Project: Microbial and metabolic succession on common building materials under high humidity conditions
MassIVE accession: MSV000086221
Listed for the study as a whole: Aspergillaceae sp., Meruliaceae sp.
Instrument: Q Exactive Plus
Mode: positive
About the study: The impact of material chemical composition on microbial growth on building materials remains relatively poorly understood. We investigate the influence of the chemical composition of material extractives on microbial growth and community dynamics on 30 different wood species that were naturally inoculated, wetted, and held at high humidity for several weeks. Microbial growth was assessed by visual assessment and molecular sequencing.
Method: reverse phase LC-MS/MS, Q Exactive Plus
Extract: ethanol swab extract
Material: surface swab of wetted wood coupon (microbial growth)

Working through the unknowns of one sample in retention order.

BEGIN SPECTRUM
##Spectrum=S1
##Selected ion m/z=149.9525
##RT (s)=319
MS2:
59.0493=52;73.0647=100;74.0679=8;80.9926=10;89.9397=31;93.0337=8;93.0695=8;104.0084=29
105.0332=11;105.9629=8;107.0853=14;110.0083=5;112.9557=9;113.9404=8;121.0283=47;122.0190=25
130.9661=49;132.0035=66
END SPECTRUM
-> No formula scored well. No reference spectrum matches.

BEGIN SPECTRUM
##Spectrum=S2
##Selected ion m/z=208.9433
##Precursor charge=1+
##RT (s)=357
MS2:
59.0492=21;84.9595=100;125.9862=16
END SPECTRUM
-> Likely inorganic or metal-containing ion.

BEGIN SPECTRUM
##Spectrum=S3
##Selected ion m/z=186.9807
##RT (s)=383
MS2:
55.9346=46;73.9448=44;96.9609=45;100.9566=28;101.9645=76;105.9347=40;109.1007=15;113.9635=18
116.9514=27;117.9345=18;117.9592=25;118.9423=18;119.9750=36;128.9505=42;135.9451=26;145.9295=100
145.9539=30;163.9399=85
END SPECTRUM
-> Likely inorganic or metal-containing ion.

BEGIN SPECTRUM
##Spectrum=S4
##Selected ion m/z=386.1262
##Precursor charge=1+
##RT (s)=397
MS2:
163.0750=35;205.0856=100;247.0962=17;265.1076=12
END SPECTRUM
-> Formula candidates: C17H24NO7S+ (score 0.54, explains 84%). If C17H24NO7S+: fragment formulas: 265.1076 C14H17O5+, 247.0962 C14H15O4+, 205.0856 C12H13O3+, 163.0750 C10H11O2+. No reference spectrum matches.

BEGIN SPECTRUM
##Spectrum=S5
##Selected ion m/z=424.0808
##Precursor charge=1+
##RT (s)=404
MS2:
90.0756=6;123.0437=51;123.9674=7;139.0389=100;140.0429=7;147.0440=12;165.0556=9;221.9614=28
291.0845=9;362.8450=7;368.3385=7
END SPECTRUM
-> Low-mass fragments fit 139.0389 C7H7O3+, 123.0437 C7H7O2+. No formula scored well. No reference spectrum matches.

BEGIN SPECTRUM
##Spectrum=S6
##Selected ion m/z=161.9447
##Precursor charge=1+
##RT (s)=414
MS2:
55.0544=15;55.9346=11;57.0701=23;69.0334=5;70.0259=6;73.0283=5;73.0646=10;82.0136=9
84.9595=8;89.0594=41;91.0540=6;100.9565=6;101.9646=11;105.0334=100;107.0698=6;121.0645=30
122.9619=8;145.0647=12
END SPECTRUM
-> No formula scored well. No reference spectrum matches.

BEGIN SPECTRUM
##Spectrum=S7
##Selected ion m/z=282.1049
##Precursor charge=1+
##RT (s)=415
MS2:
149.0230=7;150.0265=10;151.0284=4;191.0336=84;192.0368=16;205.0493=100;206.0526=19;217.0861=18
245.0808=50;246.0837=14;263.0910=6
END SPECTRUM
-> Ion C14H17O6+, likely [M+H]+ of C14H16O6; structure open. The selected precursor is its M+1 isotope peak.

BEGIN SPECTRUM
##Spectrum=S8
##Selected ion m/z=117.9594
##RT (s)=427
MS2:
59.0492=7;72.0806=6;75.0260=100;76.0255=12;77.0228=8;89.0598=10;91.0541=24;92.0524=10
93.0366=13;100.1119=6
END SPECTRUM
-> No formula scored well. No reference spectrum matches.
